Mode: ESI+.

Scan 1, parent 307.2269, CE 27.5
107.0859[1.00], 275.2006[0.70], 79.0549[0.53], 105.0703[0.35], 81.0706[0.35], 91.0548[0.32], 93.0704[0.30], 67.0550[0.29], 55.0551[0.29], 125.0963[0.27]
A weak lead: FA 18:4;O methyl ester, C19H30O3, [M+H]+. Estimated probability 0.50.
Peak formulas, by exact mass: 55.0551 = C4H7+; 67.0550 = C5H7+; 79.0549 = C6H7+; 81.0706 = C6H9+; 91.0548 = C7H7+; 93.0704 = C7H9+; 105.0703 = C8H9+; 107.0859 = C8H11+; 125.0963 = C8H13O+; 275.2006 = C18H27O2+ loss of CH4O

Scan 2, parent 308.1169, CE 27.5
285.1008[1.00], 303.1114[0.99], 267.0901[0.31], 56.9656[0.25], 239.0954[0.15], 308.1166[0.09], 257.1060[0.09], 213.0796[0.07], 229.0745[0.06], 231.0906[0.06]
Likely metal adduct ion. Estimated probability 0.79.

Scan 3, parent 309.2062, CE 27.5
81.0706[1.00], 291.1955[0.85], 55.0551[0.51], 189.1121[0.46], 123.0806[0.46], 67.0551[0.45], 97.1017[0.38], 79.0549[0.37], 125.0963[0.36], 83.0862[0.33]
C18H29O4+; most likely C18H28O4 as [M+H]+. No structure assigned. Estimated probability 0.72.
Peak formulas, by exact mass: 55.0551 = C4H7+; 67.0551 = C5H7+; 79.0549 = C6H7+; 81.0706 = C6H9+; 83.0862 = C6H11+; 97.1017 = C7H13+; 123.0806 = C8H11O+; 125.0963 = C8H13O+; 189.1121 = C9H17O4+; 291.1955 = C18H27O3+ loss of H2O

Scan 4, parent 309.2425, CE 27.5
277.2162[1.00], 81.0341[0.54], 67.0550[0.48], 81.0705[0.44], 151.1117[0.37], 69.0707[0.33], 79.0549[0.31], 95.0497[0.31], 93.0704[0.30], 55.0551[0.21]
A weak lead: FA 18:3;O methyl ester, C19H32O3, [M+H]+. Estimated probability 0.63.
Peak formulas, by exact mass: 55.0551 = C4H7+; 67.0550 = C5H7+; 69.0707 = C5H9+; 79.0549 = C6H7+; 81.0341 = C5H5O+; 81.0705 = C6H9+; 93.0704 = C7H9+; 95.0497 = C6H7O+; 151.1117 = C10H15O+; 277.2162 = C18H29O2+ loss of CH4O

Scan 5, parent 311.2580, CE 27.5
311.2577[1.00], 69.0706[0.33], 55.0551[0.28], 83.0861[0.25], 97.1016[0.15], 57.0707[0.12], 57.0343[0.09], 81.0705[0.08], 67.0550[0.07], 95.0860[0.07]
A weak lead: MG 16:1, C19H36O4, [M+H-H2O]+. Estimated probability 0.53.
Peak formulas, by exact mass: 55.0551 = C4H7+; 57.0343 = C3H5O+; 57.0707 = C4H9+; 67.0550 = C5H7+; 69.0706 = C5H9+; 81.0705 = C6H9+; 83.0861 = C6H11+; 95.0860 = C7H11+; 97.1016 = C7H13+; 311.2577 = C19H35O3+ (precursor)

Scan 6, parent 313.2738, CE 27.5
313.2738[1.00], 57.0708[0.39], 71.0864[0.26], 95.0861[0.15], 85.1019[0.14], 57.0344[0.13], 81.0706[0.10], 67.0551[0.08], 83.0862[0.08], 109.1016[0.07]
Likely the lipid MG 16:0 (C19H38O4, [M+H-H2O]+). Estimated probability 0.84.
Peak formulas, by exact mass: 57.0344 = C3H5O+; 57.0708 = C4H9+; 67.0551 = C5H7+; 71.0864 = C5H11+; 81.0706 = C6H9+; 83.0862 = C6H11+; 85.1019 = C6H13+; 95.0861 = C7H11+; 109.1016 = C8H13+; 313.2738 = C19H37O3+ (precursor)

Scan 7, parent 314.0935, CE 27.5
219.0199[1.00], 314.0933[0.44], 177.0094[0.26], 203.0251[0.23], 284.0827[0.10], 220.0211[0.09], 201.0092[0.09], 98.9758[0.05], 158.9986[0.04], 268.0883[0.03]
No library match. Formula candidates: C16H13FN3O3+ (score 0.79, explains 59%). The first would be C16H12FN3O3 as [M+H]+.

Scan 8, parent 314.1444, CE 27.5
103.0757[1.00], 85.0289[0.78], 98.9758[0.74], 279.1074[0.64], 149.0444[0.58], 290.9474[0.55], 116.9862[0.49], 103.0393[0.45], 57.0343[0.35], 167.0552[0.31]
Best ion formula, uncertain: C11H24NO9+. Estimated probability 0.53.
Peak formulas, by exact mass: 57.0343 = C3H5O+; 85.0289 = C4H5O2+; 103.0393 = C4H7O3+; 103.0757 = C5H11O2+; 149.0444 = C5H9O5+; 167.0552 = C5H11O6+; 279.1074 = C11H19O8+ loss of H2O + NH3

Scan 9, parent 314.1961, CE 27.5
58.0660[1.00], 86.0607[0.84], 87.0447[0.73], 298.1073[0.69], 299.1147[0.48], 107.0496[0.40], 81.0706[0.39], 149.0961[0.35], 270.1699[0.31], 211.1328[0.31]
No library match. Formula: undetermined. Fragments with one fitting formula: 149.0961 C10H13O+, 107.0496 C7H7O+, 87.0447 C4H7O2+.

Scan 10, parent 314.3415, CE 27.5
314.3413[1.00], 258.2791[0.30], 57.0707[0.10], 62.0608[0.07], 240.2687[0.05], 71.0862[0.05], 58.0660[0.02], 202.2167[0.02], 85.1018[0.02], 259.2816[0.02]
C20H44NO+; most likely C20H43NO as [M+H]+. No structure assigned. Estimated probability 0.79.
Peak formulas, by exact mass: 57.0707 = C4H9+; 58.0660 = C3H8N+; 62.0608 = C2H8NO+; 71.0862 = C5H11+; 85.1018 = C6H13+; 202.2167 = C12H28NO+; 240.2687 = C16H34N+ loss of C4H10O; 258.2791 = C16H36NO+ loss of C4H8; 314.3413 = C20H44NO+ (precursor)

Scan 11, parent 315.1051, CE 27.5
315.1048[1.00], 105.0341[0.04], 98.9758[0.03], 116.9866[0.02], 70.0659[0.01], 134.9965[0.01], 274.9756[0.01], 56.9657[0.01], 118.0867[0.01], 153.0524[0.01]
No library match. Formula: undetermined. Losses from the precursor: C6H10O5 to 153.0524. Fragments with one fitting formula: 118.0867 C5H12NO2+.

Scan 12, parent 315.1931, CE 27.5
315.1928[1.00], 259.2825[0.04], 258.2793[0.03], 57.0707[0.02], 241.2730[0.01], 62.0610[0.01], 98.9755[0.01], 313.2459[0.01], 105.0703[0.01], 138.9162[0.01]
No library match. Formula: undetermined. Fragments with one fitting formula: 105.0703 C8H9+.

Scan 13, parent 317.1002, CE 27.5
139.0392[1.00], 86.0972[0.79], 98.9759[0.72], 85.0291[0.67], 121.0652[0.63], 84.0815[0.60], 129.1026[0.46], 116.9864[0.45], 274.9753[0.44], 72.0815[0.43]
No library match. Formula: undetermined. Fragments with one fitting formula: 139.0392 C7H7O3+, 129.1026 C6H13N2O+, 121.0652 C8H9O+.

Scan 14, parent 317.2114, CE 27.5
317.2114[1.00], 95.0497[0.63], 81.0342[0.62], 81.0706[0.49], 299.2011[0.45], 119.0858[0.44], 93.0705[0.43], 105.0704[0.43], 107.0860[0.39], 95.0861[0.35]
C20H29O3+; most likely C20H28O3 as [M+H]+. No structure assigned. Estimated probability 0.87.
Peak formulas, by exact mass: 81.0342 = C5H5O+; 81.0706 = C6H9+; 93.0705 = C7H9+; 95.0497 = C6H7O+; 95.0861 = C7H11+; 105.0704 = C8H9+; 107.0860 = C8H11+; 119.0858 = C9H11+; 299.2011 = C20H27O2+ loss of H2O; 317.2114 = C20H29O3+ (precursor)

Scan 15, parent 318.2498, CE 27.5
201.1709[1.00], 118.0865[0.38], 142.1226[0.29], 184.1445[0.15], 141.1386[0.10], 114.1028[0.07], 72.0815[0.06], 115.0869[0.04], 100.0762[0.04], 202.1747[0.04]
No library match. Formula candidates: C14H32N5O3+ (score 0.56, explains 83%). The first would be C14H31N5O3 as [M+H]+. Under C14H32N5O3+: assigned ions: 201.1709 C9H21N4O+, 184.1445 C9H18N3O+, 142.1226 C8H16NO+, 141.1386 C8H17N2+, 118.0865 C5H12NO2+, 115.0869 C5H11N2O+, 114.1028 C5H12N3+, 72.0815 C4H10N+.

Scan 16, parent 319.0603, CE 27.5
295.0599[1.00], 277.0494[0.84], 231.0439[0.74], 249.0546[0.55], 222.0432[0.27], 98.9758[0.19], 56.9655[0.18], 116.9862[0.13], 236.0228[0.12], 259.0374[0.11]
Best ion formula, uncertain: C19H11O5+.

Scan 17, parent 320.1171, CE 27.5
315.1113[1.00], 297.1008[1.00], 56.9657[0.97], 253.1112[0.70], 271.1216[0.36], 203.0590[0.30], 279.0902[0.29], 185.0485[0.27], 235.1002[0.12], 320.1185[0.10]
Probably not a sample metabolite as such: calcium adduct ion, CaC15H22NO4+. Estimated probability 0.65.

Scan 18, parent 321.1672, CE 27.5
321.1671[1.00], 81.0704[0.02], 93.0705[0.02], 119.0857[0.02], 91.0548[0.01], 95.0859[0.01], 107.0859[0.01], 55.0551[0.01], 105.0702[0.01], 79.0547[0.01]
C16H26NaO5+; most likely C16H26O5 as [M+Na]+. No structure assigned. Estimated probability 0.80.
Peak formulas, by exact mass: 55.0551 = C4H7+; 79.0547 = C6H7+; 81.0704 = C6H9+; 91.0548 = C7H7+; 93.0705 = C7H9+; 95.0859 = C7H11+; 105.0702 = C8H9+; 107.0859 = C8H11+; 119.0857 = C9H11+; 321.1671 = C16H26NaO5+ (precursor)

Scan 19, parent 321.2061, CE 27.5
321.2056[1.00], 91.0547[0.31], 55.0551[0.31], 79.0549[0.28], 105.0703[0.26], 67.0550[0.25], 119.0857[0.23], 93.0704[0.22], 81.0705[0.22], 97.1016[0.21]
C19H29O4+; most likely C19H28O4 as [M+H]+. No structure assigned. Estimated probability 0.80.
Peak formulas, by exact mass: 55.0551 = C4H7+; 67.0550 = C5H7+; 79.0549 = C6H7+; 81.0705 = C6H9+; 91.0547 = C7H7+; 93.0704 = C7H9+; 97.1016 = C7H13+; 105.0703 = C8H9+; 119.0857 = C9H11+; 321.2056 = C19H29O4+ (precursor)

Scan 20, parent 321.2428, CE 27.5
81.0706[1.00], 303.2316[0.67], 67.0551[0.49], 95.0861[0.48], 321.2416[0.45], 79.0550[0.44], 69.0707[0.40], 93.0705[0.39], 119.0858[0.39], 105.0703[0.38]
C20H33O3+; most likely C20H32O3 as [M+H]+. No structure assigned. Estimated probability 0.79.
Peak formulas, by exact mass: 67.0551 = C5H7+; 69.0707 = C5H9+; 79.0550 = C6H7+; 81.0706 = C6H9+; 93.0705 = C7H9+; 95.0861 = C7H11+; 105.0703 = C8H9+; 119.0858 = C9H11+; 303.2316 = C20H31O2+ loss of H2O; 321.2416 = C20H33O3+ (precursor)

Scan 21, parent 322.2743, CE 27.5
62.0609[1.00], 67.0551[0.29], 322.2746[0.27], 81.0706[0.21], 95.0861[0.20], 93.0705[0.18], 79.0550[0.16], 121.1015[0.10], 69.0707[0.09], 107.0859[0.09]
A weak lead: NAE 18:3, C20H35NO2, [M+H]+. Estimated probability 0.96.
Peak formulas, by exact mass: 62.0609 = C2H8NO+; 67.0551 = C5H7+; 69.0707 = C5H9+; 79.0550 = C6H7+; 81.0706 = C6H9+; 93.0705 = C7H9+; 95.0861 = C7H11+; 107.0859 = C8H11+; 121.1015 = C9H13+; 322.2746 = C20H36NO2+ (precursor)

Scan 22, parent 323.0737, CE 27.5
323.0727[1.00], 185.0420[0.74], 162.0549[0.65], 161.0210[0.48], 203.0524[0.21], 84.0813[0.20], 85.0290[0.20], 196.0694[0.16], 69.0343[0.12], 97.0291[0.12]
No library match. Formula: undetermined. Losses from the precursor: C6H10O5 to 161.0210. Fragments with one fitting formula: 85.0290 C4H5O2+, 84.0813 C5H10N+. Commonly read as 84.0813 (lysine or pipecolate immonium), though other structures fit.

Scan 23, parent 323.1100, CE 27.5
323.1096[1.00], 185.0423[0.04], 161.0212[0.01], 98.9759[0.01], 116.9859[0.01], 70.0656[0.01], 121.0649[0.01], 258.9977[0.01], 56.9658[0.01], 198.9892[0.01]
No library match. Formula: undetermined. Fragments with one fitting formula: 121.0649 C8H9O+, 70.0656 C4H8N+. Commonly read as 70.0656 (proline immonium), though other structures fit.

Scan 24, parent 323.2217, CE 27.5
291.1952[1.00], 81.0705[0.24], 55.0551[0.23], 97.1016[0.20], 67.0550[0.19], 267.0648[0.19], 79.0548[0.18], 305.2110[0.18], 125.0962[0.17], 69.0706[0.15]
A weak lead: FA 18:4;O2 methyl ester, C19H30O4, [M+H]+. Estimated probability 0.68.
Peak formulas, by exact mass: 55.0551 = C4H7+; 67.0550 = C5H7+; 69.0706 = C5H9+; 79.0548 = C6H7+; 81.0705 = C6H9+; 97.1016 = C7H13+; 125.0962 = C8H13O+; 291.1952 = C18H27O3+ loss of CH4O; 305.2110 = C19H29O3+ loss of H2O

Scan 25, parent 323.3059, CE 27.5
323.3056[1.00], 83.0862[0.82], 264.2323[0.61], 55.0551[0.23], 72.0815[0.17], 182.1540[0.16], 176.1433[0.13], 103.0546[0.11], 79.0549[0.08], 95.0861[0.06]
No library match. Formula: undetermined. Losses from the precursor: C3H9N to 264.2323. Fragments with one fitting formula: 103.0546 C8H7+, 95.0861 C7H11+.

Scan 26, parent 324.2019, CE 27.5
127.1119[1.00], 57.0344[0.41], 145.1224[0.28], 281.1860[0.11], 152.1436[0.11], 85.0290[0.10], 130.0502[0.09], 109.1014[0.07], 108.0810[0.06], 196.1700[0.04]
C14H30NO7+; most likely C14H26O7 as [M+NH4]+. No structure assigned. Estimated probability 0.80.
Peak formulas, by exact mass: 57.0344 = C3H5O+; 85.0290 = C4H5O2+; 109.1014 = C8H13+; 127.1119 = C8H15O+; 145.1224 = C8H17O2+; 152.1436 = C10H18N+
Possible structures for C14H26O7 [M+NH4]+ (probability): 7% CC(=O)C(C)CCCCOC1OC(CO)C(O)C(O)C1O; 4% CC(C)C(=O)CCCCOC1OC(CO)C(O)C(O)C1O; 89% other

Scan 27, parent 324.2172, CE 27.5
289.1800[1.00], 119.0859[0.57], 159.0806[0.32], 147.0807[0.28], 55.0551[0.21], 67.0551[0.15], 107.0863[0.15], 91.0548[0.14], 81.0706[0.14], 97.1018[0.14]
C18H30NO4+; most likely C18H26O4 as [M+NH4]+. No structure assigned. Estimated probability 0.88.
Peak formulas, by exact mass: 55.0551 = C4H7+; 67.0551 = C5H7+; 81.0706 = C6H9+; 91.0548 = C7H7+; 97.1018 = C7H13+; 107.0863 = C8H11+; 119.0859 = C9H11+; 147.0807 = C10H11O+; 159.0806 = C11H11O+; 289.1800 = C18H25O3+ loss of H2O + NH3

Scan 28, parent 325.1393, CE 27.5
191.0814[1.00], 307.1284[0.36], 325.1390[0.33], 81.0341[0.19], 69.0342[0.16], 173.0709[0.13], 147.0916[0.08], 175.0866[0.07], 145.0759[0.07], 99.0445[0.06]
[M+H]+ of C15H20N2O6, probably Quinoxalinedione + 2Methyl +, Cc1cc2[nH]c(=O)c(=O)n(CC(O)C(O)C(O)CO)c2cc1C. Likely class: Diazanaphthalenes. Estimated probability 0.83.
Peak formulas, by exact mass: 69.0342 = C4H5O+; 81.0341 = C5H5O+; 99.0445 = C5H7O2+; 145.0759 = C9H9N2+; 147.0916 = C9H11N2+; 173.0709 = C10H9N2O+; 175.0866 = C10H11N2O+; 191.0814 = C10H11N2O2+; 307.1284 = C15H19N2O5+ loss of H2O; 325.1390 = C15H21N2O6+ (precursor)
Possible structures for C15H20N2O6 [M+H]+ (probability): 83% Quinoxalinedione + 2Methyl +, Cc1cc2[nH]c(=O)c(=O)n(CC(O)C(O)C(O)CO)c2cc1C; 17% other

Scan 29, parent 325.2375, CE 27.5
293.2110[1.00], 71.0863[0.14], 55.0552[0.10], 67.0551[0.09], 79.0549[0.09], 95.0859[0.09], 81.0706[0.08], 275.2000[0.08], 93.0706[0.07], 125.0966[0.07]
A weak lead: FA 18:3;O2 methyl ester, C19H32O4, [M+H]+. Estimated probability 0.63.
Peak formulas, by exact mass: 55.0552 = C4H7+; 67.0551 = C5H7+; 71.0863 = C5H11+; 79.0549 = C6H7+; 81.0706 = C6H9+; 93.0706 = C7H9+; 95.0859 = C7H11+; 125.0966 = C8H13O+; 275.2000 = C18H27O2+ loss of CH6O2; 293.2110 = C18H29O3+ loss of CH4O

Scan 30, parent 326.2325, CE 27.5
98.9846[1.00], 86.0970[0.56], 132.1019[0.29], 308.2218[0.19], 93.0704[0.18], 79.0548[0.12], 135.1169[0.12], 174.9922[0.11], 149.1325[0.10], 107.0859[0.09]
The ion is C18H32NO4+. Likely class: Carboxylic acids and derivatives. Estimated probability 1.00.
Peak formulas, by exact mass: 79.0548 = C6H7+; 86.0970 = C5H12N+; 93.0704 = C7H9+; 107.0859 = C8H11+; 132.1019 = C6H14NO2+; 135.1169 = C10H15+; 149.1325 = C11H17+; 308.2218 = C18H30NO3+ loss of H2O
Possible structures for C18H31NO4 [M+H]+ (probability): 21% N-<9,10-dihydrojasmonoyl>-(S)-isoleucine, CCCCCC1C(=O)CCC1CC(=O)NC(C(=O)O)C(C)CC; 79% other

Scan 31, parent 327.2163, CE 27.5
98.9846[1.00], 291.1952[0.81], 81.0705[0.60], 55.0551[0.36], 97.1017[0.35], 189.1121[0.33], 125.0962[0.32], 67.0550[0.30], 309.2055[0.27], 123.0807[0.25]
C18H31O5+; most likely C18H30O5 as [M+H]+. No structure assigned. Estimated probability 0.74.
Peak formulas, by exact mass: 55.0551 = C4H7+; 67.0550 = C5H7+; 81.0705 = C6H9+; 97.1017 = C7H13+; 123.0807 = C8H11O+; 125.0962 = C8H13O+; 189.1121 = C9H17O4+; 291.1952 = C18H27O3+ loss of 2 H2O; 309.2055 = C18H29O4+ loss of H2O

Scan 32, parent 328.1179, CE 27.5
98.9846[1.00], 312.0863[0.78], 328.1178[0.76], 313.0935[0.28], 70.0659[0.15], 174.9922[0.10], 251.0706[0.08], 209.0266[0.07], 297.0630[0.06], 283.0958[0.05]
Best ion formula, uncertain: C18H18NO5+.

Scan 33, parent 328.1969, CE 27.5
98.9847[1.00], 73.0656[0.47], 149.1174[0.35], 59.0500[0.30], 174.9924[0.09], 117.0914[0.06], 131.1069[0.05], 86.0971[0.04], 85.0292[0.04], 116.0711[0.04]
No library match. Formula: undetermined. Fragments with one fitting formula: 149.1174 C7H17O3+, 131.1069 C7H15O2+, 117.0914 C6H13O2+.

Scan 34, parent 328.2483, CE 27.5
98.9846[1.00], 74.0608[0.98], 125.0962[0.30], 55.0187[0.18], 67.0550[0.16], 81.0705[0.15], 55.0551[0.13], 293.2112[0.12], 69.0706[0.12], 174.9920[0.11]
Best ion formula, uncertain: C18H34NO4+. Estimated probability 0.79.
Peak formulas, by exact mass: 55.0187 = C3H3O+; 55.0551 = C4H7+; 67.0550 = C5H7+; 69.0706 = C5H9+; 81.0705 = C6H9+; 125.0962 = C8H13O+; 293.2112 = C18H29O3+ loss of H2O + NH3

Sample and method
Organism listed for the study: Rostellularia procumbens
Acquired on: Q Exactive
Dataset: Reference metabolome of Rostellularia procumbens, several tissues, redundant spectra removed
